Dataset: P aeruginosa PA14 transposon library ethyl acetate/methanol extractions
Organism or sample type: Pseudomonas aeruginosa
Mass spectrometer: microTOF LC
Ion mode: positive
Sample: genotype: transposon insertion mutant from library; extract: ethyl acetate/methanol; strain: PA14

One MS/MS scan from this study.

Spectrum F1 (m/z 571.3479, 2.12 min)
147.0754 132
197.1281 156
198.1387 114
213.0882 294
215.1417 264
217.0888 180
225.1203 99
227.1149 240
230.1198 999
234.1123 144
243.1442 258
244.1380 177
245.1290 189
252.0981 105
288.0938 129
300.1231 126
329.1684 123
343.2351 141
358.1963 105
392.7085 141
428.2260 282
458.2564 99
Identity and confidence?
Ion formula probably C26H47N6O8+. Another ion of the same compound would help confirm this.
Annotated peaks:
147.0754: C5H11N2O3+
197.1281: C10H17N2O2+
215.1417: C15H19O+
225.1203: C6H17N4O5+
230.1198: C14H16NO2+
234.1123: C13H16NO3+
243.1442: C10H19N4O3+
244.1380: C9H18N5O3+
245.1290: C14H17N2O2+
252.0981: C11H14N3O4+
288.0938: C9H14N5O6+
428.2260: C21H34NO8+ (loss of C5H13N5)
458.2564: C20H36N5O7+ (loss of C6H11NO)
